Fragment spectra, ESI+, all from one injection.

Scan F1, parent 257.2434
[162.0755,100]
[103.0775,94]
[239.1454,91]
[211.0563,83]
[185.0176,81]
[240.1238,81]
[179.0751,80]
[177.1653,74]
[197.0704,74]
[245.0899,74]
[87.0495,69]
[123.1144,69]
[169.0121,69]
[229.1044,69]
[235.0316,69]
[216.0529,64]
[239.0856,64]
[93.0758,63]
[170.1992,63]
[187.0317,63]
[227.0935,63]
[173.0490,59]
Best ion formula, uncertain: C16H33O2+. A better scan would help confirm this. Some main peaks are unassigned, so the spectrum may be mixed. Retention 100 s.

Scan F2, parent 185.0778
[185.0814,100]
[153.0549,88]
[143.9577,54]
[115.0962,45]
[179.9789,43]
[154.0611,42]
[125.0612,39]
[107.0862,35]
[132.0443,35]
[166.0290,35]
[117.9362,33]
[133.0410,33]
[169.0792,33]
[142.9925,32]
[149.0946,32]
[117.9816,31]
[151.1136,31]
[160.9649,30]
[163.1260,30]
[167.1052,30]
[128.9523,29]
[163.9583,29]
Composition C9H13O4+; not identified further. A better scan would help confirm this. Some main peaks are unassigned, so the spectrum may be mixed. Retention 135 s.

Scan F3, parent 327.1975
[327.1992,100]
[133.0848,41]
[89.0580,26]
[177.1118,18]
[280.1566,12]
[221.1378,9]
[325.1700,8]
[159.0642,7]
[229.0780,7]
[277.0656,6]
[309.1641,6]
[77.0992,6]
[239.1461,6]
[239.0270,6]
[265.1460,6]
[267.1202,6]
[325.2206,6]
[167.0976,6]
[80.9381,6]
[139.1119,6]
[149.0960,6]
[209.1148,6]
Best ion formula, uncertain: C14H31O8+. A better scan would help confirm this. Retention 140 s.

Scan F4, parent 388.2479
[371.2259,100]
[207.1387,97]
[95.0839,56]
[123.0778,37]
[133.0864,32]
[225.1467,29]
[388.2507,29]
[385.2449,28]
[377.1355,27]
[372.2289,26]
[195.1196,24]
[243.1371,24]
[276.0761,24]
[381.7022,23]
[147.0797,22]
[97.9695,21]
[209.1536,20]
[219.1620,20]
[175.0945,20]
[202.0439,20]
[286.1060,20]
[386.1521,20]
Losses from the precursor: NH3 to 371.2259. Best ion formula, uncertain: C16H38NO9+. A better scan would help confirm this. Retention 146 s.

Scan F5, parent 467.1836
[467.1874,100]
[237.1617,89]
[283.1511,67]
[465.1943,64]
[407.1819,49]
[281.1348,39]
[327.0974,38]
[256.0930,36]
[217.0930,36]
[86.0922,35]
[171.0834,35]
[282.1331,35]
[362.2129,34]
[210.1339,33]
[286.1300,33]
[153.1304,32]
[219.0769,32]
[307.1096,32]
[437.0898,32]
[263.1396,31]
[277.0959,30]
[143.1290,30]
Best ion formula, uncertain: C21H32NaO10+. Another ion of the same compound would help confirm this. Retention 156 s.

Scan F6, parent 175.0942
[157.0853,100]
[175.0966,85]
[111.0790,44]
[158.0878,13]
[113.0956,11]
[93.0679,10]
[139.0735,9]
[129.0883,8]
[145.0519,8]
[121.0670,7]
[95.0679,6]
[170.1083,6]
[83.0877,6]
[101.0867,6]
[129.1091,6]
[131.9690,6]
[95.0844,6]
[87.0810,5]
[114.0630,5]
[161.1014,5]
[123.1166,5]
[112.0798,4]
Losses from the precursor: H2O to 157.0853, CH2O2 + H2O to 111.0790. Tentatively Suberic acid, O=C(O)CCCCCCC(=O)O (C8H14O4, [M+H]+). (p = 0.57). Retention 164 s.
Ranked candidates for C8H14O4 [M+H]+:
  0.57 Suberic acid, O=C(O)CCCCCCC(=O)O
  0.43 not listed

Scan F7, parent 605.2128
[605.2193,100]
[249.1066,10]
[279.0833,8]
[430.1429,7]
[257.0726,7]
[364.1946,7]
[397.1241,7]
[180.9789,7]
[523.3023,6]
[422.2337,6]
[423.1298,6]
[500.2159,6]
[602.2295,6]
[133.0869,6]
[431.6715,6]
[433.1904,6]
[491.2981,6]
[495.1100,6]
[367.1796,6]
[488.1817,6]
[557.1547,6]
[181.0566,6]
Best ion formula, uncertain: C28H38NaO13+. A better scan would help confirm this. (p = 0.75). Retention 167 s.
Ranked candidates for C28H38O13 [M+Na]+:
  0.30 Lyoniresinol 9'-glucoside, COc1cc(C2c3c(cc(OC)c(O)c3OC)CC(CO)C2COC2OC(CO)C(O)C(O)C2O)cc(OC)c1O
  0.05 Lyoniresinol 9-glucoside, COc1cc(C2c3c(cc(OC)c(O)c3OC)CC(COC3OC(CO)C(O)C(O)C3O)C2CO)cc(OC)c1O
  0.04 COc1cc(C2c3c(cc(OC)c(OC)c3O)CC(COC3OC(CO)C(O)C(O)C3O)C2CO)cc(O)c1OC
  0.61 not listed

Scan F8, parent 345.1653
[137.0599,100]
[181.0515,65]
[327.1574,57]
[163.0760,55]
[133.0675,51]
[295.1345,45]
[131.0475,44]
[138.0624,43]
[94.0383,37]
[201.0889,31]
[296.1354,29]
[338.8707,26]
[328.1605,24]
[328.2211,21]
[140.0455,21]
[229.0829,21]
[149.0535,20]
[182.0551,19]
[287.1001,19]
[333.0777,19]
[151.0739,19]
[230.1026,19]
Losses from the precursor: H2O to 327.1574. Composition C20H25O5+; not identified further. A better scan would help confirm this. Some main peaks are unassigned, so the spectrum may be mixed. Retention 182 s.

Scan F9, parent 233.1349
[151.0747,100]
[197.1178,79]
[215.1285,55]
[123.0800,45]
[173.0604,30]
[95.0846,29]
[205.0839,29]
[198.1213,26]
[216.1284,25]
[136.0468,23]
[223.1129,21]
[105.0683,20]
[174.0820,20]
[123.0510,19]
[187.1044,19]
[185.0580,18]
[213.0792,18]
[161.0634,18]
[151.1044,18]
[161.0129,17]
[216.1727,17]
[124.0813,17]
Best ion formula, uncertain: C11H21O5+. A better scan would help confirm this. Some main peaks are unassigned, so the spectrum may be mixed. Retention 186 s.

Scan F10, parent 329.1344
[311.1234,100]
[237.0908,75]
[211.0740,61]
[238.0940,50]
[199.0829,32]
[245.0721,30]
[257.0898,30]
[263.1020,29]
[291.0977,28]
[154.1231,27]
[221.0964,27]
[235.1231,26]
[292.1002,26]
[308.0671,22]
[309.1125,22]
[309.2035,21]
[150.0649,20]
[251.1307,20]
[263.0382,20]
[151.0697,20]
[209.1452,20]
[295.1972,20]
Losses from the precursor: H2O to 311.1234. Best ion formula, uncertain: C19H21O5+. A better scan would help confirm this. Some main peaks are unassigned, so the spectrum may be mixed. Retention 190 s.

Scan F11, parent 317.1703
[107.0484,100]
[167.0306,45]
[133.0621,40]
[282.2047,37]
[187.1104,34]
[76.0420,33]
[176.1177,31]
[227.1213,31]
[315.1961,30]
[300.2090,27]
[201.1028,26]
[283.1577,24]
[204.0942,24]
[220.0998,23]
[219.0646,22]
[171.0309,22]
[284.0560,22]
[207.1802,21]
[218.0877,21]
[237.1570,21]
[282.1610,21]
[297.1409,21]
Best ion formula, uncertain: C19H25O4+. A better scan would help confirm this. Some main peaks are unassigned, so the spectrum may be mixed. Retention 194 s.

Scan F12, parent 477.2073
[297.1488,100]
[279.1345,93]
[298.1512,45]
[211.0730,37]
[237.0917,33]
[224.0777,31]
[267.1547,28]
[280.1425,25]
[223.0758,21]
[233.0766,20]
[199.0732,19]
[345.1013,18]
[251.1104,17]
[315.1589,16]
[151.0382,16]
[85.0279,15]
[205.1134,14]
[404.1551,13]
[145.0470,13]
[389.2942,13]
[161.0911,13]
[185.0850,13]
Losses from the precursor: C6H10O5 to 315.1589, C6H12O6 to 297.1488. Likely formula C25H32O9 ([M+H]+, ion C25H33O9+). A better scan would help confirm this. (p = 0.73). Retention 202 s.

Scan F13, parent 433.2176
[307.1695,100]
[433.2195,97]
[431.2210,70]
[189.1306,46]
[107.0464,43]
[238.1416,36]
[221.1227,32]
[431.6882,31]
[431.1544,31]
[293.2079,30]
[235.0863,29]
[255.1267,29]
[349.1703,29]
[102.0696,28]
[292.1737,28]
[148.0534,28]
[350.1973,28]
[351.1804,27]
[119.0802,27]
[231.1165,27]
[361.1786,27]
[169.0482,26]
Composition C24H33O7+; not identified further. A better scan would help confirm this. Some main peaks are unassigned, so the spectrum may be mixed. Retention 222 s.

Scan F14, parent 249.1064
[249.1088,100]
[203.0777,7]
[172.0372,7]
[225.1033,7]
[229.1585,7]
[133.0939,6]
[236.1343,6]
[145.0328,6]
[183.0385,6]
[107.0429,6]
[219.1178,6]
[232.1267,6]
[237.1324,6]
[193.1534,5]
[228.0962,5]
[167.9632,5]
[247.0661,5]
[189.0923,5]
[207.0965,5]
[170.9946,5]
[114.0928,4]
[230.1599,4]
Losses from the precursor: C2H2O to 207.0965. Best ion formula, uncertain: C12H18NaO4+. Another ion of the same compound would help confirm this. Retention 227 s.

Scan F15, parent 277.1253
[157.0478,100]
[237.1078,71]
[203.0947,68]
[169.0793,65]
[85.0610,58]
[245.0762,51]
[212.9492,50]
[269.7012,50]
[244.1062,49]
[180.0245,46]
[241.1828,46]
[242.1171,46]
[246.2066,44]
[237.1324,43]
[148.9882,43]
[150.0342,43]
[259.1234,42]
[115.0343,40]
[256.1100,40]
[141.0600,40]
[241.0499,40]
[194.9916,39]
Best ion formula, uncertain: C12H21O7+. A better scan would help confirm this. Some main peaks are unassigned, so the spectrum may be mixed. Retention 232 s.

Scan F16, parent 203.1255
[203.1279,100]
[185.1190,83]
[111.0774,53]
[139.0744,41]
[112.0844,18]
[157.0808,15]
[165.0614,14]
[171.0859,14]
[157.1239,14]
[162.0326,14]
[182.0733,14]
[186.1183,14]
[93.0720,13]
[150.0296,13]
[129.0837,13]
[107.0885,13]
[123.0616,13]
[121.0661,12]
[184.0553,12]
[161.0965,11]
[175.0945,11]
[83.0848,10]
Losses from the precursor: C2H4 to 175.0945. Best ion formula, uncertain: C10H19O4+. A better scan would help confirm this. Retention 237 s.

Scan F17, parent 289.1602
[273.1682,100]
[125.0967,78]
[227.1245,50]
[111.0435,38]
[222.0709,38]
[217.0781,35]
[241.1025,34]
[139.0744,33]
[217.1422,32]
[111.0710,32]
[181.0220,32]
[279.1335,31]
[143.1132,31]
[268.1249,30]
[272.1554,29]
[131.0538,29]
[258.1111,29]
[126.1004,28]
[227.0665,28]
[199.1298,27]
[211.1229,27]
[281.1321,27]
Best ion formula, uncertain: C14H25O6+. A better scan would help confirm this. Some main peaks are unassigned, so the spectrum may be mixed. Retention 241 s.

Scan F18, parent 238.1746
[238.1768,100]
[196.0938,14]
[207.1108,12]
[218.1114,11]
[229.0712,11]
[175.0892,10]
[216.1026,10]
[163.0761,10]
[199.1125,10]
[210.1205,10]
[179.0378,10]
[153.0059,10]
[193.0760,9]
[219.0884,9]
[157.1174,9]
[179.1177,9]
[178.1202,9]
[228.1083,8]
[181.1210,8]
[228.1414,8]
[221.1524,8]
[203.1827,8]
Best ion formula, uncertain: C12H25NNaO2+. Another ion of the same compound would help confirm this. Retention 275 s.

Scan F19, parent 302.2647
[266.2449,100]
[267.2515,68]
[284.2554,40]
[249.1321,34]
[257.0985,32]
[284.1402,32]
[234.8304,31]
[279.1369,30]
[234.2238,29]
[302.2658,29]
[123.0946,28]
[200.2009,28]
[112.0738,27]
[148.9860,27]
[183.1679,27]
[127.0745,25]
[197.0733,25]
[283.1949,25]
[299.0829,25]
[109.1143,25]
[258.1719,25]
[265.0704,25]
Losses from the precursor: H2O to 284.2554, 2 H2O to 266.2449. Best ion formula, uncertain: C17H36NO3+. A better scan would help confirm this. Some main peaks are unassigned, so the spectrum may be mixed. Retention 281 s.

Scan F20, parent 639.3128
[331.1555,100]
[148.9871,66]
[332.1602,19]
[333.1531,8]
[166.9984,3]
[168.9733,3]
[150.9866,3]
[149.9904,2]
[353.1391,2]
Best ion formula, uncertain: C28H56NaO10S2+. A better scan would help confirm this. (p = 0.83). Retention 302 s.
Ranked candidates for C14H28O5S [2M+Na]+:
  0.06 2-dodecanoyloxyethanesulfonic acid, CCCCCCCCCCCC(=O)OCCS(=O)(=O)O
  0.04 2-hydroxyethylsulfonyl dodecanoate, CCCCCCCCCCCC(=O)OS(=O)(=O)CCO
  0.90 not listed

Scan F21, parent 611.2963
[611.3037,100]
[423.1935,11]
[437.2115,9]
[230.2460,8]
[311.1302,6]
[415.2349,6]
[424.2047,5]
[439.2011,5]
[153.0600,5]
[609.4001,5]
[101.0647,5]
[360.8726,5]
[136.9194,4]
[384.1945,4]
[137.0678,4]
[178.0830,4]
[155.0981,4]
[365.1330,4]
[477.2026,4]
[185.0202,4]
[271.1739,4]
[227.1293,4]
Best ion formula, uncertain: C29H48NaO12+. Retention 308 s.

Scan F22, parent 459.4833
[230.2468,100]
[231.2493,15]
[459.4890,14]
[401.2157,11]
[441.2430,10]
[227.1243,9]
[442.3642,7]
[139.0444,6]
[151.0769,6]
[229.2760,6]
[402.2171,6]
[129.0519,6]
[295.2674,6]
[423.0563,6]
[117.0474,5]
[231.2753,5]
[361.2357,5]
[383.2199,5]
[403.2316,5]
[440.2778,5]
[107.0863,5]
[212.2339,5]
Best ion formula, uncertain: C28H63N2O2+. A better scan would help confirm this. (p = 0.60). Retention 308 s.

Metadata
Organism or sample type: Homo sapiens
Acquired on: maXis
Method: maXis Impact, ESI positive
Material: hand skin swab
Time: 4 months after first collection (Time2)
Extract: ethanol-water (1:1)
Study: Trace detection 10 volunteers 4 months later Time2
